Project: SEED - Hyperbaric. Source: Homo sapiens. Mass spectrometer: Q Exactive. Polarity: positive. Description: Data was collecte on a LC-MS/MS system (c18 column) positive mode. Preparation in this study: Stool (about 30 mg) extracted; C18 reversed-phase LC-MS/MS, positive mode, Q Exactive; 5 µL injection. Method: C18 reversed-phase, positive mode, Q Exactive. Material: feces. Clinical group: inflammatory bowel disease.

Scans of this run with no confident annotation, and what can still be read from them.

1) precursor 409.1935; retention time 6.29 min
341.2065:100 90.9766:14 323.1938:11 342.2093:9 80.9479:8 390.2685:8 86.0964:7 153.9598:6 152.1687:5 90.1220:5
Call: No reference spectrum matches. No formula scored well. Precursor loses C3H2O3 to 323.1938. Small ions: 86.0964 C5H12N+.

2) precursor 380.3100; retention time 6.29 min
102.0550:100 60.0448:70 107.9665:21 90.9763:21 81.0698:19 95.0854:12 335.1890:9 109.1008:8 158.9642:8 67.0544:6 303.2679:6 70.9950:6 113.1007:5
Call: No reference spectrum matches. No formula scored well. Small ions: 109.1008 C8H13+, 102.0550 C4H8NO2+, 95.0854 C7H11+, 81.0698 C6H9+, 67.0544 C5H7+, 60.0448 C2H6NO+.

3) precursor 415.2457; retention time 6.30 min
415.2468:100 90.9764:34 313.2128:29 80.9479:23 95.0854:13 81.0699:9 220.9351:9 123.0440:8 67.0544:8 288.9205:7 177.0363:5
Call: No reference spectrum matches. No formula scored well. Small ions: 123.0440 C7H7O2+, 95.0854 C7H11+, 81.0699 C6H9+, 67.0544 C5H7+.

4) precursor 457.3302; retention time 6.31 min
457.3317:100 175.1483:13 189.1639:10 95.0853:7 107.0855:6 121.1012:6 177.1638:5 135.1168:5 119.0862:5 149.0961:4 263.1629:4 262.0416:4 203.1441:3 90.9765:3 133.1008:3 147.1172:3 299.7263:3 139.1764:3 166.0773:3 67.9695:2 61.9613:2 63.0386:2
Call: Tentative composition C29H45O4+. (p = 0.84).
Possible structures for C29H44O4 [M+H]+ (probability): 0.29 CC12CCC(C(=O)O)CC1C1=CC(=O)C3C4(C)CCC(O)C(C)(C)C4CCC3(C)C1(C)CC2 | 0.14 CC1CCCC2(C)CCC3(C)C(=CC(=O)C4C5(C)CCC(O)C(C)(C(=O)O)C5CCC43C)C12 | 0.10 COC(=O)C1CCC2(C)CCC3C(=CC(=O)C4C3(C)CCC3C(C)(C)C(O)CCC34C)C2C1 | 0.07 CC1(C(=O)O)CCC2(C)CCC3C(=CC(=O)C4C3(C)CCC3C(C)(C)C(O)CCC34C)C2C1 | 0.06 CC1C(O)CCC2(C)C1CCC1(C)C2C(=O)C=C2C3CC(C)(C(=O)O)CCC3(C)CCC21C | 0.34 not listed
Annotated peaks: 457.3317 precursor | 189.1639 C14H21+ | 177.1638 C13H21+ | 175.1483 C13H19+ | 166.0773 C13H10+• | 149.0961 C10H13O+ | 147.1172 C11H15+ | 135.1168 C10H15+ | 133.1008 C10H13+ | 121.1012 C9H13+ | 119.0862 C9H11+ | 107.0855 C8H11+ | 95.0853 C7H11+

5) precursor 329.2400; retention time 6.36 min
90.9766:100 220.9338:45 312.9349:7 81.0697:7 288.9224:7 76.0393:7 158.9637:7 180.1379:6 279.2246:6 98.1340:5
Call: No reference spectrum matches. No formula scored well. Small ions: 81.0697 C6H9+, 76.0393 C2H6NO2+.

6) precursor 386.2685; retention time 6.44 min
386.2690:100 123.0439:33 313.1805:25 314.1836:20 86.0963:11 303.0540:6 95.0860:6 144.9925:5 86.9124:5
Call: Tentative composition C24H36NO3+. (p = 0.71).
Annotated peaks: 386.2690 precursor | 313.1805 C20H25O3+ | 123.0439 C7H7O2+ | 95.0860 C7H11+ | 86.0963 C5H12N+

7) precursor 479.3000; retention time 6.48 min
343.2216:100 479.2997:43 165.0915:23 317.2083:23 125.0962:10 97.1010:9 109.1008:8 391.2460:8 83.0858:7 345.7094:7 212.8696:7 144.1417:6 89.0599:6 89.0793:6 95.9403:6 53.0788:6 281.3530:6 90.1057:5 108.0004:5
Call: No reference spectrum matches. No formula scored well. Small ions: 165.0915 C10H13O2+, 125.0962 C8H13O+, 109.1008 C8H13+, 97.1010 C7H13+, 89.0599 C4H9O2+, 83.0858 C6H11+.

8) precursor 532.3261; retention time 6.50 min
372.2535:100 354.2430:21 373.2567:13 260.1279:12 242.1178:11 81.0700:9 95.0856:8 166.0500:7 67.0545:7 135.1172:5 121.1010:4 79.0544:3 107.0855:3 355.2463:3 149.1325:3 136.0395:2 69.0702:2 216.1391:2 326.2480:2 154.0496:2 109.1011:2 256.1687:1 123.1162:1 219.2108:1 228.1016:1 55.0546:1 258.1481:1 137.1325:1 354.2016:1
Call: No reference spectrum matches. Tentative formulas, best first: C30H46NO7+ 0.83. Assuming C30H46NO7+: fragments: 372.2535 C23H34NO3+, 354.2430 C23H32NO2+, 260.1279 C15H18NO3+, 242.1178 C15H16NO2+, 166.0500 C8H8NO3+, 135.1172 C10H15+, 121.1010 C9H13+, 95.0856 C7H11+, 81.0700 C6H9+, 67.0545 C5H7+.

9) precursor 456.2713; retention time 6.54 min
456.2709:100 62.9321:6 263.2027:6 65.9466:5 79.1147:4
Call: Composition C25H39NNaO5+; not identified further. Another ion of the same compound would help confirm this.

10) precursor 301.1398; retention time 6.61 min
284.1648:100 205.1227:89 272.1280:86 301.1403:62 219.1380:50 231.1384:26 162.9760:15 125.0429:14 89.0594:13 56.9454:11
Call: Tentative composition C16H22NaO4+. Another ion of the same compound would help confirm this.

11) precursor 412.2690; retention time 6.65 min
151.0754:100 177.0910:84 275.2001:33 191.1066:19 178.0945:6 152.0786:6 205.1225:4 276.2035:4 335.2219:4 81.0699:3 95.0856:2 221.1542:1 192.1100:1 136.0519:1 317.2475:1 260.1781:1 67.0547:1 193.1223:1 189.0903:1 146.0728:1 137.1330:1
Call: [M+NH4]+ of C22H34O6; probably CCCCCC(CC(CCc1ccc(OC)c(OC)c1)OC(C)=O)OC(C)=O or a near isomer. Class: Fatty Acyls. (p = 0.76).
Possible structures for C22H34O6 [M+NH4]+ (probability): 0.76 CCCCCC(CC(CCc1ccc(OC)c(OC)c1)OC(C)=O)OC(C)=O | 0.24 not listed
Annotated peaks: 275.2001 C18H27O2+ | 205.1225 C13H17O2+ | 191.1066 C12H15O2+ | 177.0910 C11H13O2+ | 151.0754 C9H11O2+

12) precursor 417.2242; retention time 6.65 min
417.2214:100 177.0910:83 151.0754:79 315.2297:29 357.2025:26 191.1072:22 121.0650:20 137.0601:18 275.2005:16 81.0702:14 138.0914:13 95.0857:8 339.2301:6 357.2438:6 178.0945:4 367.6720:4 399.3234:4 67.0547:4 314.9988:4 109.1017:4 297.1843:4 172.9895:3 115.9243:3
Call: [M+Na]+ of C22H34O6; a weak lead is CCCCCC(CC(CCc1ccc(OC)c(OC)c1)OC(C)=O)OC(C)=O or something close to it. Class: Fatty Acyls. (p = 0.68).
Possible structures for C22H34O6 [M+Na]+ (probability): 0.68 CCCCCC(CC(CCc1ccc(OC)c(OC)c1)OC(C)=O)OC(C)=O | 0.32 not listed
Annotated peaks: 417.2214 precursor | 357.2025 C20H30NaO4+ | 339.2301 C21H32NaO2+ | 315.2297 C19H32NaO2+ | 297.1843 C20H25O2+ | 275.2005 C18H27O2+ | 191.1072 C12H15O2+ | 177.0910 C11H13O2+ | 151.0754 C9H11O2+ | 137.0601 C8H9O2+ | 121.0650 C8H9O+ | 109.1017 C8H13+ | 95.0857 C7H11+ | 81.0702 C6H9+ | 67.0547 C5H7+

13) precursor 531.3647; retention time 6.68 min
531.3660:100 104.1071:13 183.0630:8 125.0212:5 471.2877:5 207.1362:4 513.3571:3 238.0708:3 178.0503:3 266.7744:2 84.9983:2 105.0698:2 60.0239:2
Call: Tentative composition C30H52NaO6+.

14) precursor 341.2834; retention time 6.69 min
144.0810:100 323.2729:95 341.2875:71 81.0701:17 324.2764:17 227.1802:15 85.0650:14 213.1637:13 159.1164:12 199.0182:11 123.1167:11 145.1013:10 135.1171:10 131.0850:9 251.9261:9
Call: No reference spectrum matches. No formula scored well. Precursor loses H2O to 323.2729. Small ions: 159.1164 C12H15+, 145.1013 C11H13+, 135.1171 C10H15+, 131.0850 C10H11+, 123.1167 C9H15+, 85.0650 C5H9O+, 81.0701 C6H9+.

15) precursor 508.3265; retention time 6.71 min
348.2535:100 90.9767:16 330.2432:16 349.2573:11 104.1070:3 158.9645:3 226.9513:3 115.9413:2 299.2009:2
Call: Tentative composition C28H46NO7+. (p = 0.79).
Annotated peaks: 348.2535 C21H34NO3+ | 330.2432 C21H32NO2+

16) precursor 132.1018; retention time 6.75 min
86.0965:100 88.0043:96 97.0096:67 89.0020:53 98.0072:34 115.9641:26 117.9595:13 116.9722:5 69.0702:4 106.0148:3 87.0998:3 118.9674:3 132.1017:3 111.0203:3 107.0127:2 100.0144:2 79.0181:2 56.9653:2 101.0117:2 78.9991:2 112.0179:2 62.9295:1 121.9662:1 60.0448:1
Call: [M+H]+ of C6H13NO2; a weak lead is Leucine, CC(C)CC(N)C(=O)O or something close to it. Much of the strong signal is not assigned to this ion.
